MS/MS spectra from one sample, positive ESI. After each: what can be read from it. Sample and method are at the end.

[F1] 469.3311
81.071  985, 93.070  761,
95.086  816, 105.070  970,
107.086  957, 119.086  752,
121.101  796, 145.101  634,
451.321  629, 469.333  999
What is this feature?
Ion C30H45O4+, likely [M+H]+ of C30H44O4; structure open. Likely class: Prenol lipids. CE 27.5.
Candidates for C30H44O4 [M+H]+, with the chance of each: CC1(C(=O)O)CCC2(C)CCC3(C)C(=C2C1)CC(=O)C1C2(C)CCC(=O)C(C)(C)C2CCC13C: 0.07; CC1(C)CCC23CCC4(C)C(CCC5C6(C)CC(=O)C(=O)C(C)(C)C6CCC54C)C2C1OC3=O: 0.03; something else: 0.90
Annotated peaks: m/z 81.071 C6H9+; m/z 93.070 C7H9+; m/z 95.086 C7H11+; m/z 105.070 C8H9+; m/z 107.086 C8H11+; m/z 119.086 C9H11+; m/z 121.101 C9H13+; m/z 145.101 C11H13+; m/z 451.321 C30H43O3+ loss of H2O; m/z 469.333 precursor

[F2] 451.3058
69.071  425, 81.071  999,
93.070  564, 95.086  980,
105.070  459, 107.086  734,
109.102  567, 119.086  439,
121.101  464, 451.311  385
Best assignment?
Tentative composition C26H43O6+. CE 27.5.
Annotated peaks: m/z 69.071 C5H9+; m/z 81.071 C6H9+; m/z 93.070 C7H9+; m/z 95.086 C7H11+; m/z 105.070 C8H9+; m/z 107.086 C8H11+; m/z 109.102 C8H13+; m/z 119.086 C9H11+; m/z 121.101 C9H13+; m/z 451.311 precursor

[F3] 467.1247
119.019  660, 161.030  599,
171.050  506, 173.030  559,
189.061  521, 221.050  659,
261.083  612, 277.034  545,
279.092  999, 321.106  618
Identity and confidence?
No formula scored well. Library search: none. CE 27.5.

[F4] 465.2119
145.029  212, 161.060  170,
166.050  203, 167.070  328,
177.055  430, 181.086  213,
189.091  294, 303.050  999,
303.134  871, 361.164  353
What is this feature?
Fragments with one fitting formula: 167.070 C9H11O3+. No formula scored well. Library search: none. CE 27.5.

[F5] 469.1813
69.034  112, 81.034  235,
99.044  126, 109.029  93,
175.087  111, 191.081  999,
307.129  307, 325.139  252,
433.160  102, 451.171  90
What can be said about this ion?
Tentative composition C21H29N2O10+. CE 27.5.
Annotated peaks: m/z 69.034 C4H5O+; m/z 81.034 C5H5O+; m/z 99.044 C5H7O2+; m/z 109.029 C6H5O2+; m/z 175.087 C10H11N2O+; m/z 191.081 C10H11N2O2+; m/z 307.129 C15H19N2O5+; m/z 325.139 C15H21N2O6+; m/z 433.160 C21H25N2O8+ loss of 2 H2O; m/z 451.171 C21H27N2O9+ loss of H2O

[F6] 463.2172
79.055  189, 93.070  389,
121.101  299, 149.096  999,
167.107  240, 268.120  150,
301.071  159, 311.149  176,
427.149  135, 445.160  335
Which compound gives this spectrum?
Ion C21H35O11+, likely [M+H]+ of C21H34O11; structure open. CE 27.5.
Annotated peaks: m/z 79.055 C6H7+; m/z 93.070 C7H9+; m/z 121.101 C9H13+; m/z 149.096 C10H13O+; m/z 167.107 C10H15O2+; m/z 311.149 C16H23O6+

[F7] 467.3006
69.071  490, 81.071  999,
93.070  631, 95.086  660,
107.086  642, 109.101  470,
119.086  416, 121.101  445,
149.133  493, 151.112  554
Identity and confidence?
Tentative composition C26H43O7+. CE 27.5.
Annotated peaks: m/z 69.071 C5H9+; m/z 81.071 C6H9+; m/z 93.070 C7H9+; m/z 95.086 C7H11+; m/z 107.086 C8H11+; m/z 109.101 C8H13+; m/z 119.086 C9H11+; m/z 121.101 C9H13+; m/z 149.133 C11H17+; m/z 151.112 C10H15O+

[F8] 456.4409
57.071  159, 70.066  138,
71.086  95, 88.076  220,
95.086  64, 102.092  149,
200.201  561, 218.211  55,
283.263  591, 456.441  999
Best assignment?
Tentative composition C28H58NO3+. CE 27.5.
Annotated peaks: m/z 57.071 C4H9+; m/z 71.086 C5H11+; m/z 95.086 C7H11+; m/z 200.201 C12H26NO+; m/z 218.211 C12H28NO2+; m/z 283.263 C18H35O2+; m/z 456.441 precursor

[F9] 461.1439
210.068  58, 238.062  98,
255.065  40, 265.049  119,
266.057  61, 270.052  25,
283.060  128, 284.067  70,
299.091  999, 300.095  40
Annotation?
[M+H]+ of C23H24O10; a weak lead is 6,4'-Dimethoxyisoflavone-7-glucoside, COc1ccc(-c2coc3cc(OC4OC(CO)C(O)C(O)C4O)c(OC)cc3c2=O)cc1 or something close to it. CE 27.5.
Annotated peaks: m/z 255.065 C15H11O4+; m/z 265.049 C16H9O4+; m/z 283.060 C16H11O5+; m/z 299.091 C17H15O5+

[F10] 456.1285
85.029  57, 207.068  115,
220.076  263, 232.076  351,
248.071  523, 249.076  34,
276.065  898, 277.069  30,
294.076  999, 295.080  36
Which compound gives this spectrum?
Ion C23H22NO9+, likely [M+H]+ of C23H21NO9; structure open. CE 27.5.
Annotated peaks: m/z 85.029 C4H5O2+; m/z 207.068 C14H9NO+•; m/z 220.076 C15H10NO+; m/z 232.076 C16H10NO+; m/z 248.071 C16H10NO2+; m/z 276.065 C17H10NO3+; m/z 294.076 C17H12NO4+

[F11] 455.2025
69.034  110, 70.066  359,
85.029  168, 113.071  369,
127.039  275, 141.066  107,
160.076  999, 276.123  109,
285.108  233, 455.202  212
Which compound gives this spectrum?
Fragments with one fitting formula: 141.066 C6H9N2O2+, 127.039 C6H7O3+, 113.071 C5H9N2O+. No formula scored well. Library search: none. CE 27.5.

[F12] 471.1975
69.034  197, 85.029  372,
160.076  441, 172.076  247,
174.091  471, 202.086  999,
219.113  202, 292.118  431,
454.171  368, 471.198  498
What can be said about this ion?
Precursor loses NH3 to 454.171. Candidate ion formulas, none certain: C21H31N2O10+, score 0.75. If C21H31N2O10+: peaks explained: 454.171 C21H28NO10+, 292.118 C15H18NO5+, 219.113 C12H15N2O2+, 202.086 C12H12NO2+, 174.091 C11H12NO+, 172.076 C11H10NO+, 160.076 C10H10NO+, 85.029 C4H5O2+, 69.034 C4H5O+. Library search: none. CE 27.5.

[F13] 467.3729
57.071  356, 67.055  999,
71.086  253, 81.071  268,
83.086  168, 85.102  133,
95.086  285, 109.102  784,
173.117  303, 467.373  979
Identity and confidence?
Tentative composition C28H51O5+. CE 27.5.
Annotated peaks: m/z 57.071 C4H9+; m/z 67.055 C5H7+; m/z 71.086 C5H11+; m/z 81.071 C6H9+; m/z 83.086 C6H11+; m/z 85.102 C6H13+; m/z 95.086 C7H11+; m/z 109.102 C8H13+; m/z 173.117 C9H17O3+; m/z 467.373 precursor

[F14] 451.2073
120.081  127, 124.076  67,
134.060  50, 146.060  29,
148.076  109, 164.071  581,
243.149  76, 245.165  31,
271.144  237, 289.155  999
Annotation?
Tentative composition C22H31N2O8+. CE 27.5.
Annotated peaks: m/z 120.081 C8H10N+; m/z 124.076 C7H10NO+; m/z 134.060 C8H8NO+; m/z 148.076 C9H10NO+; m/z 164.071 C9H10NO2+; m/z 243.149 C15H19N2O+; m/z 271.144 C16H19N2O2+; m/z 289.155 C16H21N2O3+

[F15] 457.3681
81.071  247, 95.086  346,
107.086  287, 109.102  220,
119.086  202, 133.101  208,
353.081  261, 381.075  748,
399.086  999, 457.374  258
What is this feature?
Ion formula C30H49O3+; adduct and structure open. CE 27.5.
Annotated peaks: m/z 81.071 C6H9+; m/z 95.086 C7H11+; m/z 107.086 C8H11+; m/z 109.102 C8H13+; m/z 119.086 C9H11+; m/z 133.101 C10H13+

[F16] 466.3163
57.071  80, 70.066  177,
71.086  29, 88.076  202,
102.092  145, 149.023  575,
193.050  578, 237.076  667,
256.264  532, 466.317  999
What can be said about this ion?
Candidate ion formulas, none certain: C26H44NO6+, score 0.72. If C26H44NO6+: assigned ions: 256.264 C16H34NO+, 237.076 C12H13O5+, 193.050 C10H9O4+, 149.023 C8H5O3+, 102.092 C5H12NO+, 88.076 C4H10NO+, 71.086 C5H11+, 70.066 C4H8N+, 57.071 C4H9+. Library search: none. CE 27.5.

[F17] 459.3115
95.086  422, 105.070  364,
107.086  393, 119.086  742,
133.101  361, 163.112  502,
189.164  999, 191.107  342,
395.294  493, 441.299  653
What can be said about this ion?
Tentative composition C28H43O5+. CE 27.5.
Annotated peaks: m/z 95.086 C7H11+; m/z 105.070 C8H9+; m/z 107.086 C8H11+; m/z 119.086 C9H11+; m/z 133.101 C10H13+; m/z 163.112 C11H15O+; m/z 189.164 C14H21+; m/z 191.107 C12H15O2+; m/z 395.294 C27H39O2+ loss of CH2O2 + H2O; m/z 441.299 C28H41O4+ loss of H2O

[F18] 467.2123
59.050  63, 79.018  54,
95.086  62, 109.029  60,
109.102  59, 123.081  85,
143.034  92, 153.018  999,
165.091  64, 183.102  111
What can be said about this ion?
Fragments with one fitting formula: 165.091 C10H13O2+, 143.034 C6H7O4+, 123.081 C8H11O+, 109.102 C8H13+, 109.029 C6H5O2+, 95.086 C7H11+. No formula scored well. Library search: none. CE 27.5.

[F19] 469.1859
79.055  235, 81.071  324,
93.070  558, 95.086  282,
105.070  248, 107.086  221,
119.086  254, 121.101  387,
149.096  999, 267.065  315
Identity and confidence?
Candidate ion formulas, none certain: C26H29O8+, score 0.61. The first would be C26H28O8 as [M+H]+. If C26H29O8+: fragment formulas: 267.065 C16H11O4+, 149.096 C10H13O+, 121.101 C9H13+, 119.086 C9H11+, 107.086 C8H11+, 105.070 C8H9+, 95.086 C7H11+, 93.070 C7H9+, 81.071 C6H9+, 79.055 C6H7+. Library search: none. CE 27.5.

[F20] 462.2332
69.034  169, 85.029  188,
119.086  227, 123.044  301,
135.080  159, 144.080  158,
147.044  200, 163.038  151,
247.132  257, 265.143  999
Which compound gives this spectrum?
Fragments with one fitting formula: 144.080 C10H10N+, 135.080 C9H11O+, 123.044 C7H7O2+, 119.086 C9H11+, 85.029 C4H5O2+, 69.034 C4H5O+. No formula scored well. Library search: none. CE 27.5.

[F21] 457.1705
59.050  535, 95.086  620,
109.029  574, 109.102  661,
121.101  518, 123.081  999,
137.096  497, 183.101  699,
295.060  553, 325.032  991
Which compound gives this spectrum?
Fragments with one fitting formula: 137.096 C9H13O+, 123.081 C8H11O+, 121.101 C9H13+, 109.102 C8H13+, 109.029 C6H5O2+. No formula scored well. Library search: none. CE 27.5.

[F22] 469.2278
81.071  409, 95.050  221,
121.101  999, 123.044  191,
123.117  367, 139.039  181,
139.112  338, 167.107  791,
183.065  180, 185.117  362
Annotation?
Fragments with one fitting formula: 167.107 C10H15O2+, 139.112 C9H15O+, 139.039 C7H7O3+, 123.117 C9H15+, 123.044 C7H7O2+, 121.101 C9H13+, 95.050 C6H7O+. No formula scored well. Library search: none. CE 27.5.

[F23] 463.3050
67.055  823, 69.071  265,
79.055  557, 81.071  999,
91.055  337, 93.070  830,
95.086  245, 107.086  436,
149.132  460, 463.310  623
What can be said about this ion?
Fragments with one fitting formula: 149.132 C11H17+, 107.086 C8H11+, 95.086 C7H11+, 93.070 C7H9+, 91.055 C7H7+. No formula scored well. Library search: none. CE 27.5.

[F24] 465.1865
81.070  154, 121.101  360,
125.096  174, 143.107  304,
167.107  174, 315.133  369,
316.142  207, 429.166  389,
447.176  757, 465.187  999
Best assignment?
Precursor loses H2O to 447.176, 2 H2O to 429.166. Candidate ion formulas, none certain: C22H29N2O9+, score 0.89. The first would be C22H28N2O9 as [M+H]+. If C22H29N2O9+: main product ions: 447.176 C22H27N2O8+, 429.166 C22H25N2O7+, 315.133 C17H19N2O4+, 167.107 C10H15O2+, 143.107 C8H15O2+, 125.096 C8H13O+, 121.101 C9H13+, 81.070 C6H9+. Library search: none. CE 27.5.

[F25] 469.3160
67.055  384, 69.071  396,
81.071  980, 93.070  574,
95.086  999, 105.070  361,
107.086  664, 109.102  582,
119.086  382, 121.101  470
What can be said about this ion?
Fragments with one fitting formula: 121.101 C9H13+, 119.086 C9H11+, 109.102 C8H13+, 107.086 C8H11+, 105.070 C8H9+, 95.086 C7H11+, 93.070 C7H9+. No formula scored well. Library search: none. CE 27.5.

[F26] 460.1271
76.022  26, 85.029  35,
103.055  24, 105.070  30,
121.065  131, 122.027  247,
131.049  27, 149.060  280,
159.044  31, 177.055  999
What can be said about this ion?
Tentative composition C19H26NO10S+. CE 27.5.
Annotated peaks: m/z 121.065 C8H9O+; m/z 149.060 C9H9O2+; m/z 177.055 C10H9O3+

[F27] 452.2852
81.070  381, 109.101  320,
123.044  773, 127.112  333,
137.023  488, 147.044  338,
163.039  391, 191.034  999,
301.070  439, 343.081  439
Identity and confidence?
Fragments with one fitting formula: 127.112 C8H15O+, 123.044 C7H7O2+, 109.101 C8H13+, 81.070 C6H9+. No formula scored well. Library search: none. CE 27.5.

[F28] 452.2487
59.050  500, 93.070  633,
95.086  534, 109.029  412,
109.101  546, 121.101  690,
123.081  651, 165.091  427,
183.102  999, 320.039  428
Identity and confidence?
Candidate ion formulas, none certain: C20H38NO10+, score 0.78. If C20H38NO10+: peaks explained: 183.102 C10H15O3+, 165.091 C10H13O2+, 123.081 C8H11O+, 121.101 C9H13+, 109.101 C8H13+, 109.029 C6H5O2+, 95.086 C7H11+, 93.070 C7H9+, 59.050 C3H7O+. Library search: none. CE 27.5.

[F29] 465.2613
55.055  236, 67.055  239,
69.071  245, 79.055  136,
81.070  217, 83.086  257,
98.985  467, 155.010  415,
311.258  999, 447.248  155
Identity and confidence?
Tentative composition C22H42O8P+. CE 27.5.
Annotated peaks: m/z 55.055 C4H7+; m/z 67.055 C5H7+; m/z 69.071 C5H9+; m/z 79.055 C6H7+; m/z 81.070 C6H9+; m/z 83.086 C6H11+; m/z 98.985 H4O4P+; m/z 155.010 C3H8O5P+; m/z 311.258 C19H35O3+

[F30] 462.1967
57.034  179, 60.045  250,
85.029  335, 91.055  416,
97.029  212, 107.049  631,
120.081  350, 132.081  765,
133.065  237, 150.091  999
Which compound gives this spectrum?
Ion C20H32NO11+, likely [M+H]+ of C20H31NO11; structure open. CE 27.5.
Annotated peaks: m/z 57.034 C3H5O+; m/z 60.045 C2H6NO+; m/z 85.029 C4H5O2+; m/z 91.055 C7H7+; m/z 97.029 C5H5O2+; m/z 107.049 C7H7O+; m/z 120.081 C8H10N+; m/z 132.081 C9H10N+; m/z 133.065 C9H9O+; m/z 150.091 C9H12NO+

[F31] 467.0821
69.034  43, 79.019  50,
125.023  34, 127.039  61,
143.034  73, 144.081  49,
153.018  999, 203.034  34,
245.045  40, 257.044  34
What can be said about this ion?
[M+H-H2O]+ of C20H20O14; a weak lead is O=C(OCC1OC(OC(=O)c2cc(O)c(O)c(O)c2)C(O)C(O)C1O)c1cc(O)c(O)c(O)c1 or something close to it. Likely class: Benzene and substituted derivatives. CE 27.5.
Candidates for C20H20O14 [M+H-H2O]+, with the chance of each: Hamamelitannin, O=C(OCC1OC(O)C(O)(COC(=O)c2cc(O)c(O)c(O)c2)C1O)c1cc(O)c(O)c(O)c1: 0.10; O=C(OCC1OC(O)C(OC(=O)c2cc(O)c(O)c(O)c2)C(O)C1O)c1cc(O)c(O)c(O)c1: 0.09; O=C(OCC1OC(OC(=O)c2cc(O)c(O)c(O)c2)C(O)C(O)C1O)c1cc(O)c(O)c(O)c1: 0.08; O=CC(O)C(O)C(OC(=O)c1cc(O)c(O)c(O)c1)C(O)COC(=O)c1cc(O)c(O)c(O)c1: 0.06; O=C(OCC1OC(O)C(O)C(OC(=O)c2cc(O)c(O)c(O)c2)C1O)c1cc(O)c(O)c(O)c1: 0.04; something else: 0.63
Annotated peaks: m/z 69.034 C4H5O+; m/z 79.019 C5H3O+; m/z 127.039 C6H7O3+; m/z 143.034 C6H7O4+; m/z 153.018 C7H5O4+; m/z 245.045 C13H9O5+

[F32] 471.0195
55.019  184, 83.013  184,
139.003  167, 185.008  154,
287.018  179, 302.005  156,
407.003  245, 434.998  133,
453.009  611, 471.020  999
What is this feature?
Ion C21H11O13+, likely [M+H]+ of C21H10O13; structure open. CE 27.5.
Candidates for C21H10O13 [M+H]+, with the chance of each: Valoneic acid dilactone, O=C(O)c1cc(O)c(O)c(O)c1Oc1cc2c(=O)oc3c(O)c(O)cc4c(=O)oc(c1O)c2c34: 0.10; something else: 0.90

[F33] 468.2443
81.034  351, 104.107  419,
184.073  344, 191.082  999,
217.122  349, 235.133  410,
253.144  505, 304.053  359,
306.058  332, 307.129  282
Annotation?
Fragments with one fitting formula: 104.107 C5H14NO+. No formula scored well. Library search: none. CE 27.5.

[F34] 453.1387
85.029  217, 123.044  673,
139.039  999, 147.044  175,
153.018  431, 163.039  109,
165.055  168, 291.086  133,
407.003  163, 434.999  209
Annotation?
[M+H]+ of C21H24O11; a weak lead is Catechin 7-O-glucopyranoside, OCC1OC(Oc2cc(O)c3c(c2)OC(c2ccc(O)c(O)c2)C(O)C3)C(O)C(O)C1O or something close to it. Likely class: Flavonoids. CE 27.5.
Candidates for C21H24O11 [M+H]+, with the chance of each: Catechin 7-O-glucopyranoside, OCC1OC(Oc2cc(O)c3c(c2)OC(c2ccc(O)c(O)c2)C(O)C3)C(O)C(O)C1O: 0.09; Catechin-5-O-glucoside, OCC1OC(Oc2cc(O)cc3c2CC(O)C(c2ccc(O)c(O)c2)O3)C(O)C(O)C1O: 0.05; something else: 0.86
Annotated peaks: m/z 85.029 C4H5O2+; m/z 123.044 C7H7O2+; m/z 139.039 C7H7O3+; m/z 147.044 C9H7O2+; m/z 153.018 C7H5O4+; m/z 163.039 C9H7O3+; m/z 165.055 C9H9O3+; m/z 291.086 C15H15O6+

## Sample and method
Study organism: Carya illinoinensis
Acquired on: Q Exactive
Study: Reference metabolome of Carya illinoinensis, several tissues, redundant spectra removed
